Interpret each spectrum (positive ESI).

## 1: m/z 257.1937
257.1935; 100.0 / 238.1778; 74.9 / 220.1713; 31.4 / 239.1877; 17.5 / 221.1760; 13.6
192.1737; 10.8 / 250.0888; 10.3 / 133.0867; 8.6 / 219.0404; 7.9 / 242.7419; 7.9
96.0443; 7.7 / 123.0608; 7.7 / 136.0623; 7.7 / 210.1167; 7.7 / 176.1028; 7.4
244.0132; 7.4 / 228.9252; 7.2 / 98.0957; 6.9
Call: No formula scored well. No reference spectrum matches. Retention 2.0 min.

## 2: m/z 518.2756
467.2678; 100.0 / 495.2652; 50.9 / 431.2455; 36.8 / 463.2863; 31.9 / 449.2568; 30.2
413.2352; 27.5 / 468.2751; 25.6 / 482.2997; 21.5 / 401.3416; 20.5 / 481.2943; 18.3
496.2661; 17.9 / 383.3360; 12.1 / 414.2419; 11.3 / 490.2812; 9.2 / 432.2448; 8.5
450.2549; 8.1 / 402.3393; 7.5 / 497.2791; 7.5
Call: Precursor loses HCl to 482.2997. No formula scored well. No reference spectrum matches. Retention 4.7 min.

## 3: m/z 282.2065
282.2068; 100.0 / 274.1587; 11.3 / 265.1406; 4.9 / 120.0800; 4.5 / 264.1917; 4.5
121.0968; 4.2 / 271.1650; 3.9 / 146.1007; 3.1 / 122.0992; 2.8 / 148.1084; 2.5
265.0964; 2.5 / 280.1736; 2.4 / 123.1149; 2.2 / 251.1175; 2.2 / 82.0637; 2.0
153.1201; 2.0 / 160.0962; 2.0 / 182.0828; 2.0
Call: Best ion formula, uncertain: C16H28NO3+. Retention 2.5 min.

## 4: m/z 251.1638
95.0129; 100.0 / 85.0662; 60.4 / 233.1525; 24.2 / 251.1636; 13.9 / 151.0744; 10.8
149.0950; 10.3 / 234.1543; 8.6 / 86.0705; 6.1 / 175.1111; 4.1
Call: Precursor loses H2O to 233.1525. By mass alone: 95.0129 C5H3O2+. No formula scored well. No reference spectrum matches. Retention 5.2 min.

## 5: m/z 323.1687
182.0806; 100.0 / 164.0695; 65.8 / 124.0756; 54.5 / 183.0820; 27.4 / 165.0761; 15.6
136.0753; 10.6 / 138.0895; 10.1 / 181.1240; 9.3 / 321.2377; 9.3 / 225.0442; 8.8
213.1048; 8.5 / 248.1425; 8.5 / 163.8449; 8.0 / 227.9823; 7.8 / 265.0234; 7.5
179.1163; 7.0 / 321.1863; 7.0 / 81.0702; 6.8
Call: By mass alone: 165.0761 C6H13O5+, 124.0756 C7H10NO+, 81.0702 C6H9+. No formula scored well. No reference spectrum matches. Retention 2.7 min.

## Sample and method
Species: Homo sapiens
Acquired on: impact
This injection: extract: ethanol-water (9:1); material: feces; method: C18 reverse phase, ESI positive, Maxis Impact HD; time: day 24; clinical group: healthy
Dataset: Malawi Legume Study
Repository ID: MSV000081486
